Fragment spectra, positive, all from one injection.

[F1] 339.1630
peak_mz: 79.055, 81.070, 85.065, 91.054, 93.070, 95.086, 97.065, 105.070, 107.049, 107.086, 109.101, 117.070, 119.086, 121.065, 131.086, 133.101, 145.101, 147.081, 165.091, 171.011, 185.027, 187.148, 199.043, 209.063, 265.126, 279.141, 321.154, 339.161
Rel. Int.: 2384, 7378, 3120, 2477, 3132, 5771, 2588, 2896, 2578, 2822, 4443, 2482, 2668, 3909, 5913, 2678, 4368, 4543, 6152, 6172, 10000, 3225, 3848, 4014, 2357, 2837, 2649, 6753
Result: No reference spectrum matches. Ranked ion formulas (unconfirmed): C18H27O4S+, score 0.83. The first would be C18H26O4S as [M+H]+. Assuming C18H27O4S+: fragment formulas: 279.141 C16H23O2S+, 265.126 C15H21O2S+, 209.063 C11H13O2S+, 199.043 C9H11O3S+, 187.148 C14H19+, 185.027 C8H9O3S+, 171.011 C7H7O3S+, 165.091 C10H13O2+, 147.081 C10H11O+, 145.101 C11H13+, 133.101 C10H13+, 131.086 C10H11+, 121.065 C8H9O+, 119.086 C9H11+, 117.070 C9H9+, 109.101 C8H13+, 107.086 C8H11+, 107.049 C7H7O+, 105.070 C8H9+, 97.065 C6H9O+, 95.086 C7H11+, 93.070 C7H9+, 91.054 C7H7+, 85.065 C5H9O+, 81.070 C6H9+, 79.055 C6H7+. Neutral losses: H2O to 321.154, C2H4O2 to 279.141. Retention time: 8.4 min.

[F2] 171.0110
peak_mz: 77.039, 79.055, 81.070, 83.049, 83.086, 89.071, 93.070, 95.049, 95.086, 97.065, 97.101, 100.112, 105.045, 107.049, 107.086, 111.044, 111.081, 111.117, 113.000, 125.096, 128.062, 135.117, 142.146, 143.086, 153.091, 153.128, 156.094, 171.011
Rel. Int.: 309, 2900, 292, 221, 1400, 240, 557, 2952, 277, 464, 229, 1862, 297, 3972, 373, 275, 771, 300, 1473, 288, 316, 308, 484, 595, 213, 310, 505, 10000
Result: Ion formula probably C7H7O3S+. Retention time: 8.4 min.
Peak formulas, by exact mass: m/z 77.039 C6H5+ loss of CH2O3S; m/z 79.055 C6H7+ loss of CO3S; m/z 83.049 C5H7O+ loss of C2O2S; m/z 95.049 C6H7O+ loss of CO2S; m/z 107.049 C7H7O+ loss of O2S; m/z 111.044 C6H7O2+ loss of COS; m/z 171.011 precursor

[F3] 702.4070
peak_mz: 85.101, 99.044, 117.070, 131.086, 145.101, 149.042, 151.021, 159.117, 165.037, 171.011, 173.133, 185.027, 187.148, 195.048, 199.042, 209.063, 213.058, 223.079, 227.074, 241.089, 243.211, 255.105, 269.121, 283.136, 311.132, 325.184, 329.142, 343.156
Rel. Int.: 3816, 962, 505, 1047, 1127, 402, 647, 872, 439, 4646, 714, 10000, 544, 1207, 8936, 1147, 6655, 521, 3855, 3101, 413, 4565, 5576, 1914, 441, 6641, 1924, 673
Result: Likely formula C18H30O4S ([2M+NH4]+, ion C36H64NO8S2+). Another ion of the same compound would help confirm this. Retention time: 8.5 min.
Peak formulas, by exact mass: m/z 85.101 C6H13+; m/z 99.044 C5H7O2+; m/z 117.070 C9H9+; m/z 131.086 C10H11+; m/z 145.101 C11H13+; m/z 149.042 C9H9S+; m/z 151.021 C8H7OS+; m/z 159.117 C12H15+; m/z 165.037 C9H9OS+; m/z 171.011 C7H7O3S+; m/z 173.133 C13H17+; m/z 185.027 C8H9O3S+; m/z 187.148 C14H19+; m/z 195.048 C10H11O2S+; m/z 199.042 C9H11O3S+; m/z 209.063 C11H13O2S+; m/z 213.058 C10H13O3S+; m/z 223.079 C12H15O2S+; m/z 227.074 C11H15O3S+; m/z 241.089 C12H17O3S+; m/z 243.211 C18H27+; m/z 255.105 C13H19O3S+; m/z 269.121 C14H21O3S+; m/z 283.136 C15H23O3S+; m/z 311.132 C16H23O4S+; m/z 325.184 C18H29O3S+; m/z 329.142 C16H25O5S+; m/z 343.156 C21H27S2+

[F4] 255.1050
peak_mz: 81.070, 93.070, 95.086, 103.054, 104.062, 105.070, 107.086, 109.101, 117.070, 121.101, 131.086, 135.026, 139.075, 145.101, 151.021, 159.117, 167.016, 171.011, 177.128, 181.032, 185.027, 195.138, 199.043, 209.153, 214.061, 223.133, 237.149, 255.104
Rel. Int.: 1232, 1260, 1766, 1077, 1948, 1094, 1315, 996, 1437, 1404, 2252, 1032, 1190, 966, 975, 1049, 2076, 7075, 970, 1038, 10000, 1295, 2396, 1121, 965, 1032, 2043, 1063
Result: Likely formula C13H18O3S ([M+H]+, ion C13H19O3S+). Retention time: 8.5 min.
Peak formulas, by exact mass: m/z 81.070 C6H9+ loss of C7H10O3S; m/z 93.070 C7H9+ loss of C6H10O3S; m/z 95.086 C7H11+ loss of C6H8O3S; m/z 103.054 C8H7+ loss of C5H12O3S; m/z 104.062 C8H8+•; m/z 105.070 C8H9+ loss of C5H10O3S; m/z 107.086 C8H11+ loss of C5H8O3S; m/z 109.101 C8H13+ loss of C5H6O3S; m/z 117.070 C9H9+ loss of C4H10O3S; m/z 121.101 C9H13+ loss of C4H6O3S; m/z 131.086 C10H11+ loss of C3H8O3S; m/z 135.026 C8H7S+ loss of C5H12O3; m/z 139.075 C8H11O2+ loss of C5H8OS; m/z 145.101 C11H13+ loss of C2H6O3S; m/z 151.021 C8H7OS+ loss of C5H12O2; m/z 159.117 C12H15+ loss of CH4O3S; m/z 167.016 C8H7O2S+ loss of C5H12O; m/z 171.011 C7H7O3S+ loss of C6H12; m/z 177.128 C12H17O+ loss of CH2O2S; m/z 181.032 C9H9O2S+ loss of C4H10O; m/z 185.027 C8H9O3S+ loss of C5H10; m/z 195.138 C12H19O2+ loss of COS; m/z 199.043 C9H11O3S+ loss of C4H8; m/z 223.133 C13H19O3+ loss of S; m/z 255.104 precursor

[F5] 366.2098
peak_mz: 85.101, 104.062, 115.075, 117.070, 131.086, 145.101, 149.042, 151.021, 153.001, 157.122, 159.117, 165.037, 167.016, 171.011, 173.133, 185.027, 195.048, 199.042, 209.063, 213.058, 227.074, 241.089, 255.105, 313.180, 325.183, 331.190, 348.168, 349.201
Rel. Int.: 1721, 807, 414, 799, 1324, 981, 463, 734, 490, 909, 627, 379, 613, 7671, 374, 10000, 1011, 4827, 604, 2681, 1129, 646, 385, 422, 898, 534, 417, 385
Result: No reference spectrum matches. Ranked ion formulas (unconfirmed): C20H32NO3S+, score 0.89. The first would be C20H31NO3S as [M+H]+. Assuming C20H32NO3S+: assigned ions: 325.183 C18H29O3S+, 241.089 C12H17O3S+, 227.074 C11H15O3S+, 213.058 C10H13O3S+, 209.063 C11H13O2S+, 199.042 C9H11O3S+, 195.048 C10H11O2S+, 185.027 C8H9O3S+, 171.011 C7H7O3S+, 167.016 C8H7O2S+, 159.117 C12H15+, 157.122 C9H17O2+, 153.001 C7H5O2S+, 151.021 C8H7OS+, 149.042 C9H9S+, 145.101 C11H13+, 131.086 C10H11+, 117.070 C9H9+, 115.075 C6H11O2+, 85.101 C6H13+. Retention time: 8.5 min.

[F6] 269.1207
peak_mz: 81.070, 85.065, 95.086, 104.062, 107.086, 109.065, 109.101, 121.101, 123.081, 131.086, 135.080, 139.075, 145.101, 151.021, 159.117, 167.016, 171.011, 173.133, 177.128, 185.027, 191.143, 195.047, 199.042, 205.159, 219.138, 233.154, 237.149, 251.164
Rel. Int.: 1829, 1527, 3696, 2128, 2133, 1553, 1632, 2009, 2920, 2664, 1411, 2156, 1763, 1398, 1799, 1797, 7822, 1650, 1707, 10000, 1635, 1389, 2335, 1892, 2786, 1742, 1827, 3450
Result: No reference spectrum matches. Ranked ion formulas (unconfirmed): C14H21O3S+, score 0.27. By mass alone: 173.133 C13H17+, 159.117 C12H15+, 145.101 C11H13+, 139.075 C8H11O2+, 135.080 C9H11O+, 131.086 C10H11+, 123.081 C8H11O+, 121.101 C9H13+, 109.101 C8H13+, 109.065 C7H9O+, 107.086 C8H11+, 95.086 C7H11+, 85.065 C5H9O+, 81.070 C6H9+. Retention time: 8.5 min.

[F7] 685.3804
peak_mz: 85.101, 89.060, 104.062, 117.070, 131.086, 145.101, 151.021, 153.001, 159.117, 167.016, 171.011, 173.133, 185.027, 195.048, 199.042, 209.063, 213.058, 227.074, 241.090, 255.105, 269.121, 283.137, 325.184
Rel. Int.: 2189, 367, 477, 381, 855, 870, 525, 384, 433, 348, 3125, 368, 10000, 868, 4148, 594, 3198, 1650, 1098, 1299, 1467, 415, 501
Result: Ion formula probably C36H61O8S2+. Another ion of the same compound would help confirm this. Retention time: 8.6 min.
Peak formulas, by exact mass: m/z 85.101 C6H13+; m/z 131.086 C10H11+; m/z 145.101 C11H13+; m/z 151.021 C8H7OS+; m/z 159.117 C12H15+; m/z 171.011 C7H7O3S+; m/z 185.027 C8H9O3S+; m/z 195.048 C10H11O2S+; m/z 199.042 C9H11O3S+; m/z 209.063 C11H13O2S+; m/z 213.058 C10H13O3S+; m/z 227.074 C11H15O3S+; m/z 241.090 C12H17O3S+; m/z 255.105 C13H19O3S+; m/z 269.121 C14H21O3S+; m/z 283.137 C15H23O3S+; m/z 325.184 C18H29O3S+

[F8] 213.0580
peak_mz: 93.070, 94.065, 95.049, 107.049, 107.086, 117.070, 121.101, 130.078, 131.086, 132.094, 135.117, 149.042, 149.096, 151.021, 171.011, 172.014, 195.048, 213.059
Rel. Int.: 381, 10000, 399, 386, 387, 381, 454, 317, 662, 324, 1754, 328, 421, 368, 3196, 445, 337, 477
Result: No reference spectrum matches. No formula scored well. Neutral losses: C3H6 to 171.011. By mass alone: 131.086 C10H11+. Retention time: 8.6 min.

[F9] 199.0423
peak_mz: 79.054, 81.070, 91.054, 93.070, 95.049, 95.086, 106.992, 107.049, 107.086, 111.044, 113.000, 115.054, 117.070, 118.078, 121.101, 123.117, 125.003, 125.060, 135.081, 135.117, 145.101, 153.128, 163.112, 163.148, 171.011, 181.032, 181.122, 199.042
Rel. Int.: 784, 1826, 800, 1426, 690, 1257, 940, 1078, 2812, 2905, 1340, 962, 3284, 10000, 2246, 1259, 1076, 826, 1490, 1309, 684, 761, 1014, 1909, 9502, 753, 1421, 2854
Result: Ion formula probably C9H11O3S+. Possibly formed in the source. Retention time: 8.6 min.
Peak formulas, by exact mass: m/z 79.054 C6H7+ loss of C3H4O3S; m/z 81.070 C6H9+ loss of C3H2O3S; m/z 91.054 C7H7+ loss of C2H4O3S; m/z 93.070 C7H9+ loss of C2H2O3S; m/z 95.049 C6H7O+ loss of C3H4O2S; m/z 95.086 C7H11+ loss of C2O3S; m/z 107.049 C7H7O+ loss of C2H4O2S; m/z 107.086 C8H11+ loss of CO3S; m/z 111.044 C6H7O2+ loss of C3H4OS; m/z 115.054 C9H7+ loss of H4O3S; m/z 117.070 C9H9+ loss of H2O3S; m/z 118.078 C9H10+•; m/z 125.060 C7H9O2+ loss of C2H2OS; m/z 135.081 C9H11O+ loss of O2S; m/z 171.011 C7H7O3S+ loss of C2H4; m/z 181.032 C9H9O2S+ loss of H2O; m/z 199.042 precursor

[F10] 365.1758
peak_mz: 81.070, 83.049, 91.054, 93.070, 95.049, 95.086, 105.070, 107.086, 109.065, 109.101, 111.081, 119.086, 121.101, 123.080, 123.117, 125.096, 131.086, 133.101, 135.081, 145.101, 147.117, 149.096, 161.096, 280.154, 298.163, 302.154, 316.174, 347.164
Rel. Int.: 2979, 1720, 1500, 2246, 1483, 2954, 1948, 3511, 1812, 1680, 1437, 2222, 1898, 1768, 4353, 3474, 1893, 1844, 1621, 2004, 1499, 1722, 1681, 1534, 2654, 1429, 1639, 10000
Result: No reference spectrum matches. Ranked ion formulas (unconfirmed): C23H25O4+, score 0.76. Assuming C23H25O4+: assigned ions: 347.164 C23H23O3+, 161.096 C11H13O+, 149.096 C10H13O+, 147.117 C11H15+, 145.101 C11H13+, 135.081 C9H11O+, 133.101 C10H13+, 131.086 C10H11+, 125.096 C8H13O+, 123.117 C9H15+, 123.080 C8H11O+, 121.101 C9H13+, 119.086 C9H11+, 111.081 C7H11O+, 109.101 C8H13+, 109.065 C7H9O+, 107.086 C8H11+, 105.070 C8H9+, 95.086 C7H11+, 95.049 C6H7O+, 93.070 C7H9+, 91.054 C7H7+, 83.049 C5H7O+, 81.070 C6H9+. Retention time: 8.7 min.

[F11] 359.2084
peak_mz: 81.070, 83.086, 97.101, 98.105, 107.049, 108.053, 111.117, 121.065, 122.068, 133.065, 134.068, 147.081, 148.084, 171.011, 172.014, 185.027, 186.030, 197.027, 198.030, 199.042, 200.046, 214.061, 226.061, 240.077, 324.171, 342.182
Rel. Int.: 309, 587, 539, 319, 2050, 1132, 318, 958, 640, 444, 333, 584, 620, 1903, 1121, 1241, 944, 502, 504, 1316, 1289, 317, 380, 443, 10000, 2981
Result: Ion formula probably C18H32NO4S+. What was isolated is the M+1 isotope of that ion. Retention time: 8.7 min.

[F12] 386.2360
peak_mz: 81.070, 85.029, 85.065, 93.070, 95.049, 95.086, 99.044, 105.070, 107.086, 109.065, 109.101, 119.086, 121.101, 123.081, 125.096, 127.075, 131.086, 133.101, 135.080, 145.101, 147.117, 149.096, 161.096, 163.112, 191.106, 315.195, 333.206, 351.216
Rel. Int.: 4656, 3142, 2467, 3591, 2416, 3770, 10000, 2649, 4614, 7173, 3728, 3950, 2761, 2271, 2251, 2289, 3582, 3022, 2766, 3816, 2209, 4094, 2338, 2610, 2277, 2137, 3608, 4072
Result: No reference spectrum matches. Ranked ion formulas (unconfirmed): C20H36NO4S+, score 0.86. Assuming C20H36NO4S+: peaks explained: 191.106 C12H15O2+, 163.112 C11H15O+, 161.096 C11H13O+, 149.096 C10H13O+, 147.117 C11H15+, 145.101 C11H13+, 135.080 C9H11O+, 133.101 C10H13+, 131.086 C10H11+, 127.075 C7H11O2+, 125.096 C8H13O+, 123.081 C8H11O+, 121.101 C9H13+, 119.086 C9H11+, 109.101 C8H13+, 109.065 C7H9O+, 107.086 C8H11+, 105.070 C8H9+, 99.044 C5H7O2+, 95.086 C7H11+, 95.049 C6H7O+, 93.070 C7H9+, 85.065 C5H9O+, 85.029 C4H5O2+, 81.070 C6H9+. Retention time: 8.8 min.

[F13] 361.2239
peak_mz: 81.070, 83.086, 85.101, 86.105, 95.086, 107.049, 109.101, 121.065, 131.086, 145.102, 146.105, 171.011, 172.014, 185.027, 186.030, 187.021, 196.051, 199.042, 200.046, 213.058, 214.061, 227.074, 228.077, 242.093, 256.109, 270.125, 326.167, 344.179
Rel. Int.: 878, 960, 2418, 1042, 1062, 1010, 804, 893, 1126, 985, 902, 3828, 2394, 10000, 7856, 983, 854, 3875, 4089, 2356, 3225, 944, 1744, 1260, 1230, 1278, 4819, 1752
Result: Ion formula probably C18H34NO4S+. What was isolated is the M+1 isotope of that ion. Retention time: 8.8 min.

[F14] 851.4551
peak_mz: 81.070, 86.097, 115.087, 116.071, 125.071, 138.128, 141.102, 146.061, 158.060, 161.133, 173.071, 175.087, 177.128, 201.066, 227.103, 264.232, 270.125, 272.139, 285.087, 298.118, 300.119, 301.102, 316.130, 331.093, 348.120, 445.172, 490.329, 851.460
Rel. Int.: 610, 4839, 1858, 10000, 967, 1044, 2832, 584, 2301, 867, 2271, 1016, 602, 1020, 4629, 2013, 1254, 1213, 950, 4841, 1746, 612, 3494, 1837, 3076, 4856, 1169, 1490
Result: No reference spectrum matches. No formula scored well. By mass alone: 161.133 C12H17+, 141.102 C7H13N2O+, 138.128 C9H16N+, 125.071 C6H9N2O+, 116.071 C5H10NO2+, 115.087 C5H11N2O+, 86.097 C5H12N+, 81.070 C6H9+. Commonly read as 86.097 (leucine or isoleucine immonium), though other structures fit. Retention time: 8.8 min.

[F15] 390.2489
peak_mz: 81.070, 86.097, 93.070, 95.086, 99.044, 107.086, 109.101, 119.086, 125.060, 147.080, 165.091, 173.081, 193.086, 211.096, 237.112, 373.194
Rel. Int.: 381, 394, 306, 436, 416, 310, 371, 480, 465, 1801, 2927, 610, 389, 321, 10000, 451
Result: Ion formula probably C19H36NO7+. Another ion of the same compound would help confirm this. Much of the strong signal is not assigned to this ion. Retention time: 8.9 min.

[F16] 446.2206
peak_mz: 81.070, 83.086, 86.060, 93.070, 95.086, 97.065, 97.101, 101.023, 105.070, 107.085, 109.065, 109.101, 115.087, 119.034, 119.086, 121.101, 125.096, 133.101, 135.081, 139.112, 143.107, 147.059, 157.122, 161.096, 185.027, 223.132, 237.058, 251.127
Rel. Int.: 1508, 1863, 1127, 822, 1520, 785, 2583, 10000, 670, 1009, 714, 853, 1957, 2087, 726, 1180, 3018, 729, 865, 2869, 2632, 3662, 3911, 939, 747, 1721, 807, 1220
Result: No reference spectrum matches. No formula scored well. By mass alone: 157.122 C9H17O2+, 143.107 C8H15O2+, 139.112 C9H15O+, 135.081 C9H11O+, 133.101 C10H13+, 125.096 C8H13O+, 121.101 C9H13+, 119.086 C9H11+, 119.034 C4H7O4+, 115.087 C5H11N2O+, 109.101 C8H13+, 109.065 C7H9O+, 107.085 C8H11+, 105.070 C8H9+, 101.023 C4H5O3+, 97.101 C7H13+, 97.065 C6H9O+, 95.086 C7H11+, 93.070 C7H9+, 86.060 C4H8NO+, 83.086 C6H11+, 81.070 C6H9+. Retention time: 8.9 min.

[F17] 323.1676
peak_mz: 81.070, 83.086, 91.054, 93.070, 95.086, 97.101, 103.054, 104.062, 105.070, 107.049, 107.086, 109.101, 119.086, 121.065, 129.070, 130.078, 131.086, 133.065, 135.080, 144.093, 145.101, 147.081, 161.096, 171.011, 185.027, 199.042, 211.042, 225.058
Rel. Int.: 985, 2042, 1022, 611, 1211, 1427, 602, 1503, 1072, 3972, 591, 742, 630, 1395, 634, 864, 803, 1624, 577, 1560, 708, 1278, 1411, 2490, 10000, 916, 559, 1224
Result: Ion formula probably C18H27O3S+. Another ion of the same compound would help confirm this. Retention time: 8.9 min.
Peak formulas, by exact mass: m/z 81.070 C6H9+; m/z 83.086 C6H11+; m/z 91.054 C7H7+; m/z 93.070 C7H9+; m/z 95.086 C7H11+; m/z 97.101 C7H13+; m/z 103.054 C8H7+; m/z 104.062 C8H8+•; m/z 105.070 C8H9+; m/z 107.049 C7H7O+; m/z 107.086 C8H11+; m/z 109.101 C8H13+; m/z 119.086 C9H11+; m/z 121.065 C8H9O+; m/z 129.070 C10H9+ loss of C8H18O3S; m/z 131.086 C10H11+ loss of C8H16O3S; m/z 133.065 C9H9O+ loss of C9H18O2S; m/z 135.080 C9H11O+ loss of C9H16O2S; m/z 144.093 C11H12+•; m/z 145.101 C11H13+ loss of C7H14O3S; m/z 147.081 C10H11O+ loss of C8H16O2S; m/z 161.096 C11H13O+ loss of C7H14O2S; m/z 171.011 C7H7O3S+ loss of C11H20; m/z 185.027 C8H9O3S+ loss of C10H18; m/z 199.042 C9H11O3S+ loss of C9H16; m/z 211.042 C10H11O3S+ loss of C8H16; m/z 225.058 C11H13O3S+ loss of C7H14

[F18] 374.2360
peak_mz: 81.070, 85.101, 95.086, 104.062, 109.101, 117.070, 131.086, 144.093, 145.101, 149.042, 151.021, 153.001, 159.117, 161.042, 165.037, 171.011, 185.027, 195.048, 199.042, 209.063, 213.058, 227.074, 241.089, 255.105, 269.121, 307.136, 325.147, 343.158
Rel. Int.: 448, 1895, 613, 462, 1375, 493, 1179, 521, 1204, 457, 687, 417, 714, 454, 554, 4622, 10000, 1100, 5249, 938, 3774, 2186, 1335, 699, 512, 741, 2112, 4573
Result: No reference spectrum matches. Ranked ion formulas (unconfirmed): C19H36NO4S+, score 0.21. By mass alone: 159.117 C12H15+, 145.101 C11H13+, 131.086 C10H11+, 109.101 C8H13+, 95.086 C7H11+, 85.101 C6H13+. Retention time: 9.0 min.

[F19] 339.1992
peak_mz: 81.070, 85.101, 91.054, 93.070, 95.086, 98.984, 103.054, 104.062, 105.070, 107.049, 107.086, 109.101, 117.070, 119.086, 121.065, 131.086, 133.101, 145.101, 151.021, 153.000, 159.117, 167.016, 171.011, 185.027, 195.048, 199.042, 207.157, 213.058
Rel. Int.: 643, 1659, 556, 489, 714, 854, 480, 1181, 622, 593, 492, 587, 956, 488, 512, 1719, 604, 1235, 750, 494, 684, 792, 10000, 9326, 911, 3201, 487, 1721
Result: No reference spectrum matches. Ranked ion formulas (unconfirmed): C19H31O3S+, score 0.83. Assuming C19H31O3S+: assigned ions: 213.058 C10H13O3S+, 199.042 C9H11O3S+, 195.048 C10H11O2S+, 185.027 C8H9O3S+, 171.011 C7H7O3S+, 167.016 C8H7O2S+, 159.117 C12H15+, 153.000 C7H5O2S+, 151.021 C8H7OS+, 145.101 C11H13+, 133.101 C10H13+, 131.086 C10H11+, 121.065 C8H9O+, 119.086 C9H11+, 117.070 C9H9+, 109.101 C8H13+, 107.086 C8H11+, 107.049 C7H7O+, 105.070 C8H9+, 103.054 C8H7+, 95.086 C7H11+, 93.070 C7H9+, 91.054 C7H7+, 85.101 C6H13+, 81.070 C6H9+. Retention time: 9.0 min.

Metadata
Source given for the study: environmental samples
Instrument: Q Exactive
Study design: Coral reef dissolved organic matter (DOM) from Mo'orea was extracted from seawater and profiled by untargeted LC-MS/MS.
Material: seawater DOM (PPL extract)
Setting: coral reef, Mo'orea
Method: Q Exactive LC-MS/MS, PPL extract
Title: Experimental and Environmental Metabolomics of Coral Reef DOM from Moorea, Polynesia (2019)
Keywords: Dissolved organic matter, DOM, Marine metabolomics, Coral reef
